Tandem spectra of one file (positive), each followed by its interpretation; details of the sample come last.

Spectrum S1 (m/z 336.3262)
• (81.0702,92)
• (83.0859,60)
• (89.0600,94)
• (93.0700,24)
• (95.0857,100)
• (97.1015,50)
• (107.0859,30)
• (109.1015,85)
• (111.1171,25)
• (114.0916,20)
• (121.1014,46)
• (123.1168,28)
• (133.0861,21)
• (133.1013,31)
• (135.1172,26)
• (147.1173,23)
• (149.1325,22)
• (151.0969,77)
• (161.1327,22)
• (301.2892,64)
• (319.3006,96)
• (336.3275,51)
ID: Best ion formula, uncertain: C22H42NO+. Observed at 657 s.
Peak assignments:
- 336.3275 C22H42NO+ (precursor)
- 319.3006 C22H39O+ (NH3 lost)
- 301.2892 C22H37+ (H2O + NH3 lost)
- 161.1327 C12H17+
- 149.1325 C11H17+
- 147.1173 C11H15+
- 135.1172 C10H15+
- 133.1013 C10H13+
- 123.1168 C9H15+
- 121.1014 C9H13+
- 114.0916 C6H12NO+
- 111.1171 C8H15+
- 109.1015 C8H13+
- 107.0859 C8H11+
- 97.1015 C7H13+
- 95.0857 C7H11+
- 93.0700 C7H9+
- 83.0859 C6H11+
- 81.0702 C6H9+

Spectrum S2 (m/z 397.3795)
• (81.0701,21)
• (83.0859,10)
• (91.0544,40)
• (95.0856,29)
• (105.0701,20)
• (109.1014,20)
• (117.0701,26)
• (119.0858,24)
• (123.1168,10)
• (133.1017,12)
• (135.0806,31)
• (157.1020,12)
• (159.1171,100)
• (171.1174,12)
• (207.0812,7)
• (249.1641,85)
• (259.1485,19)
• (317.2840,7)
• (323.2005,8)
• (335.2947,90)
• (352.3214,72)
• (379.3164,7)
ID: Mass differences fit C2H7N to 352.3214. Fragments with one fitting formula: 171.1174 C13H15+, 159.1171 C12H15+, 157.1020 C12H13+, 135.0806 C9H11O+, 133.1017 C10H13+, 123.1168 C9H15+, 119.0858 C9H11+, 117.0701 C9H9+, 109.1014 C8H13+, 105.0701 C8H9+, 95.0856 C7H11+, 91.0544 C7H7+, 83.0859 C6H11+, 81.0701 C6H9+. Often a marker: 91.0544 (benzyl or tropylium); isomers are possible. Observed at 662 s.

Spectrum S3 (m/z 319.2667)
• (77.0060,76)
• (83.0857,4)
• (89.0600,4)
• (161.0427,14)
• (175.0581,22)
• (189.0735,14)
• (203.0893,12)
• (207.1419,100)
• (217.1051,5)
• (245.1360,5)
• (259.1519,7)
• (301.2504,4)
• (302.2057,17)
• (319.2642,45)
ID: Formula candidates: C18H39O2S+ (58% of fragment height). Observed at 664 s.

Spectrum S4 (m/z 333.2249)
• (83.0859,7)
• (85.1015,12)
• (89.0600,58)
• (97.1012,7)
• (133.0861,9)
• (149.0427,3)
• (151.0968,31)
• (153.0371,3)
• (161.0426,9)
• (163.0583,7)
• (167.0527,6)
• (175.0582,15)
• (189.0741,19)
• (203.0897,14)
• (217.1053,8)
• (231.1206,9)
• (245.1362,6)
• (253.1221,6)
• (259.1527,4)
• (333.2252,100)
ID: Fragments with one fitting formula: 151.0968 C6H15O4+, 133.0861 C6H13O3+, 97.1012 C7H13+, 89.0600 C4H9O2+, 85.1015 C6H13+, 83.0859 C6H11+. Often a marker: 133.0861 (polyethylene glycol unit), 89.0600 (polyethylene glycol unit); isomers are possible. Observed at 665 s.

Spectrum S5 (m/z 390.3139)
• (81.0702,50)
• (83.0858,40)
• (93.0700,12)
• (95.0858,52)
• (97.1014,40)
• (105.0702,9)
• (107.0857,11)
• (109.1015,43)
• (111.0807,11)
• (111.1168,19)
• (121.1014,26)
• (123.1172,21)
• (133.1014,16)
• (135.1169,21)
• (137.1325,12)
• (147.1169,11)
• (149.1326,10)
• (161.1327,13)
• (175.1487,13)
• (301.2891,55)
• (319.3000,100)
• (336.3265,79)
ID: Fragments with one fitting formula: 161.1327 C12H17+, 149.1326 C11H17+, 147.1169 C11H15+, 137.1325 C10H17+, 135.1169 C10H15+, 133.1014 C10H13+, 123.1172 C9H15+, 121.1014 C9H13+, 111.1168 C8H15+, 111.0807 C7H11O+, 109.1015 C8H13+, 107.0857 C8H11+, 105.0702 C8H9+, 97.1014 C7H13+, 95.0858 C7H11+, 93.0700 C7H9+, 83.0858 C6H11+, 81.0702 C6H9+. Observed at 667 s.

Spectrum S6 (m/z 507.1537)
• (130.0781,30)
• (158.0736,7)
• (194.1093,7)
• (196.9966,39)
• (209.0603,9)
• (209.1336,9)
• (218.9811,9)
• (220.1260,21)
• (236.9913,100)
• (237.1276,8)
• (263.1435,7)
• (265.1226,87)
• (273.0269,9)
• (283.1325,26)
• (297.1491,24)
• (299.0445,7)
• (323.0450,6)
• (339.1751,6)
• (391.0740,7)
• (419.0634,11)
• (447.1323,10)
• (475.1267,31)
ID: Probably not a sample metabolite as such: calcium adduct ion, CaC15H35N2O12S+. Observed at 669 s.

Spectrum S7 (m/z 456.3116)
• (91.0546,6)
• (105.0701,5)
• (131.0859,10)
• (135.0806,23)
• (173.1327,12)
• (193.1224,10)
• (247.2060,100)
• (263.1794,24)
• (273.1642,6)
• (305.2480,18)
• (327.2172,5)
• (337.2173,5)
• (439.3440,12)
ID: Best ion formula, uncertain: C28H42NO4+. Observed at 669 s.
Peak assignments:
- 337.2173 C23H29O2+
- 305.2480 C20H33O2+
- 263.1794 C20H23+
- 247.2060 C17H27O+
- 193.1224 C12H17O2+
- 173.1327 C13H17+
- 135.0806 C9H11O+
- 131.0859 C10H11+
- 105.0701 C8H9+
- 91.0546 C7H7+

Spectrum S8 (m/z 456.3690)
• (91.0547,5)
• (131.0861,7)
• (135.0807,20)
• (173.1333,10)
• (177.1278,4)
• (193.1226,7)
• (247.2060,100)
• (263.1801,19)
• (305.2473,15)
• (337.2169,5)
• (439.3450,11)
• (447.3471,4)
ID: C26H50NO5+; most likely C26H46O5 as [M+NH4]+. No structure assigned. Likely class: Benzene and substituted derivatives. Observed at 669 s.
Peak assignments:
- 247.2060 C17H27O+
- 193.1226 C12H17O2+
- 177.1278 C12H17O+
- 173.1333 C13H17+
- 135.0807 C9H11O+
- 131.0861 C10H11+
- 91.0547 C7H7+
Ranked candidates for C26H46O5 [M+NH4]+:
- CC(O)COC(C)COC(C)COC(C)COc1ccc(C(C)(C)CC(C)(C)C)cc1 (in silico) 11%
- something else 89%

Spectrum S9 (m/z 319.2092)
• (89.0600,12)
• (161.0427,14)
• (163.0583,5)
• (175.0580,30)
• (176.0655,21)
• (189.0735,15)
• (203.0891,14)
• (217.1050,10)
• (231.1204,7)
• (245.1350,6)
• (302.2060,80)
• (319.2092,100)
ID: Fragments with one fitting formula: 89.0600 C4H9O2+. Formula candidates: C20H31OS+ (85% of fragment height). Observed at 673 s.

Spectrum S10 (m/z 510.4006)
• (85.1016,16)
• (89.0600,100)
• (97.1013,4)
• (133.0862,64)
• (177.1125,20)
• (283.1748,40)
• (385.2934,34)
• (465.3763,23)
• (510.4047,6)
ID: C26H56NO8+; most likely C26H52O8 as [M+NH4]+. No structure assigned. Observed at 677 s.
Peak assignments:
- 510.4047 C26H56NO8+ (precursor)
- 283.1748 C12H27O7+
- 177.1125 C8H17O4+
- 133.0862 C6H13O3+
- 97.1013 C7H13+
- 89.0600 C4H9O2+
- 85.1016 C6H13+

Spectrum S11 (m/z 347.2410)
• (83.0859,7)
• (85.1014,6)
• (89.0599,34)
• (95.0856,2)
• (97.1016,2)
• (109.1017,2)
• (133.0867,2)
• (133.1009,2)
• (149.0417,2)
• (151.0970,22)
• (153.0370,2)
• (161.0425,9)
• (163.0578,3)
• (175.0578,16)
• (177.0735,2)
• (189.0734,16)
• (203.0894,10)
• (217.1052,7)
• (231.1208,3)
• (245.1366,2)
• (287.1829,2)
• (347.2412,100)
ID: Fragments with one fitting formula: 151.0970 C6H15O4+, 133.1009 C10H13+, 133.0867 C6H13O3+, 109.1017 C8H13+, 97.1016 C7H13+, 95.0856 C7H11+, 89.0599 C4H9O2+, 85.1014 C6H13+, 83.0859 C6H11+. Often a marker: 89.0599 (polyethylene glycol unit); isomers are possible. Observed at 678 s.

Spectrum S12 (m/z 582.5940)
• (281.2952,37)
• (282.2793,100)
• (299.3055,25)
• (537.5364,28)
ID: Tentatively N-[2-(hexadecanoylamino)ethyl]octadecanamide, CCCCCCCCCCCCCCCCCC(=O)NCCNC(=O)CCCCCCCCCCCCCCC or a related isomer (C36H72N2O2, [M+NH4]+). Observed at 683 s.
Peak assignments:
- 537.5364 C34H69N2O2+ (C2H7N lost)
- 299.3055 C18H39N2O+
- 282.2793 C18H36NO+
- 281.2952 C18H37N2+
Ranked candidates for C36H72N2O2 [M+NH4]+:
- N-[2-(hexadecanoylamino)ethyl]octadecanamide, CCCCCCCCCCCCCCCCCC(=O)NCCNC(=O)CCCCCCCCCCCCCCC 65%
- something else 35%

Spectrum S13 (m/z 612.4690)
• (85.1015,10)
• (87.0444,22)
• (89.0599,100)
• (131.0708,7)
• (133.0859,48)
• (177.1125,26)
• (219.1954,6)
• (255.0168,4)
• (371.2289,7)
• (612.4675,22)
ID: C31H66NO10+; most likely C31H62O10 as [M+NH4]+. No structure assigned. Observed at 685 s.
Peak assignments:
- 612.4675 C31H66NO10+ (precursor)
- 371.2289 C16H35O9+
- 219.1954 C12H27O3+
- 177.1125 C8H17O4+
- 133.0859 C6H13O3+
- 131.0708 C6H11O3+
- 89.0599 C4H9O2+
- 87.0444 C4H7O2+
- 85.1015 C6H13+

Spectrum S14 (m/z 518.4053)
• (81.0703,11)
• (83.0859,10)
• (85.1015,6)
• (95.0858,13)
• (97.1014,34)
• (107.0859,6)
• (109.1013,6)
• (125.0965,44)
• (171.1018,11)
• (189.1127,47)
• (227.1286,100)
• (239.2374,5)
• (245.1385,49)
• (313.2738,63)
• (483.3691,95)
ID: Best ion formula, uncertain: C28H56NO7+. Observed at 686 s.
Peak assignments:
- 483.3691 C28H51O6+ (H2O + NH3 lost)
- 313.2738 C19H37O3+
- 245.1385 C12H21O5+
- 239.2374 C16H31O+
- 227.1286 C12H19O4+
- 189.1127 C9H17O4+
- 171.1018 C9H15O3+
- 125.0965 C8H13O+
- 109.1013 C8H13+
- 107.0859 C8H11+
- 97.1014 C7H13+
- 95.0858 C7H11+
- 85.1015 C6H13+
- 83.0859 C6H11+
- 81.0703 C6H9+

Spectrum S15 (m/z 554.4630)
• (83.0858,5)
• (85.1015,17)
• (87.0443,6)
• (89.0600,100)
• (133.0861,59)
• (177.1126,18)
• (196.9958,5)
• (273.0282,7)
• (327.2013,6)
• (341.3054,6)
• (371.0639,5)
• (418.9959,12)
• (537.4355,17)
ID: Tentatively CCCCCCCCCCCCCCCOCCOCCOCCOCCOCCOCCOCCO or a related isomer (C29H60O8, [M+NH4]+). Observed at 694 s.
Peak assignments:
- 537.4355 C29H61O8+ (NH3 lost)
- 327.2013 C14H31O8+
- 87.0443 C4H7O2+
- 85.1015 C6H13+
- 83.0858 C6H11+
Ranked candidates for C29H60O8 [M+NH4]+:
- CCCCCCCCCCCCCCCOCCOCCOCCOCCOCCOCCOCCO 42%
- something else 58%

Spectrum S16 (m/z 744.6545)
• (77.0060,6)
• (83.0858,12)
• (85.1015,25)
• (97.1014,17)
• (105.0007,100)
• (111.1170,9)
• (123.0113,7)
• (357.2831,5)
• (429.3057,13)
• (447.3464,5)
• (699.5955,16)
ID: Mass differences fit C2H7N to 699.5955. Fragments with one fitting formula: 111.1170 C8H15+, 97.1014 C7H13+, 85.1015 C6H13+, 83.0858 C6H11+. Formula candidates: C44H90NO5S+ (85% of fragment height). Observed at 696 s.

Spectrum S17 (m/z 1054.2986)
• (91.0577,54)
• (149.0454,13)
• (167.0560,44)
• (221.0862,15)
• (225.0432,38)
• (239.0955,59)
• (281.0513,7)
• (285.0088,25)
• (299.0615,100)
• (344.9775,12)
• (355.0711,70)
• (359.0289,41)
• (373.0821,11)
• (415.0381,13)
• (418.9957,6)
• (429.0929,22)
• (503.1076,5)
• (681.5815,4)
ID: Reads as siloxane background ion. Observed at 698 s.

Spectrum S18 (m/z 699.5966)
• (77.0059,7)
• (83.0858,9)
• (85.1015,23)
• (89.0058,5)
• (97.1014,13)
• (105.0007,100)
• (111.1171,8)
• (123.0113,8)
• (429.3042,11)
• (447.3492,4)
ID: Best ion formula, uncertain: C42H83O5S+. Observed at 700 s.
Peak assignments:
- 447.3492 C25H51O4S+
- 429.3042 C24H45O4S+
- 123.0113 C3H7O3S+
- 111.1171 C8H15+
- 105.0007 C3H5O2S+
- 97.1014 C7H13+
- 89.0058 C3H5OS+
- 85.1015 C6H13+
- 83.0858 C6H11+
- 77.0059 C2H5OS+
Ranked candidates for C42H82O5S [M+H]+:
- octadecyl 3-(3-octadecoxy-3-oxopropyl)sulfinylpropanoate, CCCCCCCCCCCCCCCCCCOC(=O)CCS(=O)CCC(=O)OCCCCCCCCCCCCCCCCCC 23%
- CC(C)CCCCCCCCCCCCCCCOC(=O)CC[S+]([O-])CCC(=O)OCCCCCCCCCCCCCCCC(C)C (in silico) 3%
- something else 74%

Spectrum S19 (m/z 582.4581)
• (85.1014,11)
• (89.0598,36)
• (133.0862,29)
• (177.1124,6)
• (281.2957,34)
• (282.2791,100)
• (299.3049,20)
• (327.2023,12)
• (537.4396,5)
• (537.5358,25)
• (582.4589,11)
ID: Best ion formula, uncertain: C30H64NO9+. A better scan would help confirm this. Observed at 701 s.
Peak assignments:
- 582.4589 C30H64NO9+ (precursor)
- 327.2023 C14H31O8+
- 282.2791 C18H36NO+
- 177.1124 C8H17O4+
- 133.0862 C6H13O3+
- 89.0598 C4H9O2+
- 85.1014 C6H13+

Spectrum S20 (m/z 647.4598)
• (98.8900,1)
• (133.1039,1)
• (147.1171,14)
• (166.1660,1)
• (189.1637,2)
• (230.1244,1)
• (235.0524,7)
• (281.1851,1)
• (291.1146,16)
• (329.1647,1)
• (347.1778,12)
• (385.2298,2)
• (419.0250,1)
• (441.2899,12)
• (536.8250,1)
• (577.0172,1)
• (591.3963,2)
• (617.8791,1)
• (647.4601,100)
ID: Tentatively Irgafos 168, CC(C)(C)c1ccc(OP(Oc2ccc(C(C)(C)C)cc2C(C)(C)C)Oc2ccc(C(C)(C)C)cc2C(C)(C)C)c(C(C)(C)C)c1 (C42H63O3P, [M+H]+). Likely class: Benzene and substituted derivatives. Observed at 712 s.
Peak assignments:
- 647.4601 C42H64O3P+ (precursor)
- 591.3963 C38H56O3P+ (C4H8 lost)
- 347.1778 C20H28O3P+
- 291.1146 C16H20O3P+
- 235.0524 C12H12O3P+
- 189.1637 C14H21+
- 147.1171 C11H15+
Ranked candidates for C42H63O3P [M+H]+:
- Irgafos 168, CC(C)(C)c1ccc(OP(Oc2ccc(C(C)(C)C)cc2C(C)(C)C)Oc2ccc(C(C)(C)C)cc2C(C)(C)C)c(C(C)(C)C)c1 61%
- tris(3,5-ditert-butylphenyl) phosphite, CC(C)(C)c1cc(OP(Oc2cc(C(C)(C)C)cc(C(C)(C)C)c2)Oc2cc(C(C)(C)C)cc(C(C)(C)C)c2)cc(C(C)(C)C)c1 4%
- something else 35%

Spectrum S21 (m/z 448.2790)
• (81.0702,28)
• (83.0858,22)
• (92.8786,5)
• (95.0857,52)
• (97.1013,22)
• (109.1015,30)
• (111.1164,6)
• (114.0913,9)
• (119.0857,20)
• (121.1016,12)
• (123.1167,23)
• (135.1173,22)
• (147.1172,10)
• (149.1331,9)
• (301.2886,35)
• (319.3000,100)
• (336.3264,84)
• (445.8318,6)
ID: Fragments with one fitting formula: 149.1331 C11H17+, 147.1172 C11H15+, 135.1173 C10H15+, 123.1167 C9H15+, 121.1016 C9H13+, 119.0857 C9H11+, 114.0913 C6H12NO+, 111.1164 C8H15+, 109.1015 C8H13+, 97.1013 C7H13+, 95.0857 C7H11+, 83.0858 C6H11+, 81.0702 C6H9+. Observed at 714 s.

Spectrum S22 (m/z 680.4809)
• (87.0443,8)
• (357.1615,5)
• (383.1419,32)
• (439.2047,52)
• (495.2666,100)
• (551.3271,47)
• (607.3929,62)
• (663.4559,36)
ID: [M+NH4]+ of C42H63O4P, probably Tris(2,4-di-tert-butylphenyl)phosphate, CC(C)(C)c1ccc(OP(=O)(Oc2ccc(C(C)(C)C)cc2C(C)(C)C)Oc2ccc(C(C)(C)C)cc2C(C)(C)C)c(C(C)(C)C)c1. Likely class: Organic phosphoric acids and derivatives. Observed at 717 s.
Peak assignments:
- 663.4559 C42H64O4P+ (NH3 lost)
- 607.3929 C38H56O4P+ (C4H11N lost)
- 551.3271 C34H48O4P+
- 495.2666 C30H40O4P+
- 439.2047 C26H32O4P+
- 383.1419 C22H24O4P+
- 357.1615 C21H26O3P+
Ranked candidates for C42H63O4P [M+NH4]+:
- Tris(2,4-di-tert-butylphenyl)phosphate, CC(C)(C)c1ccc(OP(=O)(Oc2ccc(C(C)(C)C)cc2C(C)(C)C)Oc2ccc(C(C)(C)C)cc2C(C)(C)C)c(C(C)(C)C)c1 84%
- something else 16%

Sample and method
Source given for the study: environmental samples
Acquired on: Q-Exactive
Preparation in this study: Dissolved organic matter extracts analysed by untargeted LC-MS/MS on a Q-Exactive instrument.
Material: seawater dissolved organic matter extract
Method: Q-Exactive LC-MS/MS
Data set: DOM Scripps Pier - 02162016
Keywords: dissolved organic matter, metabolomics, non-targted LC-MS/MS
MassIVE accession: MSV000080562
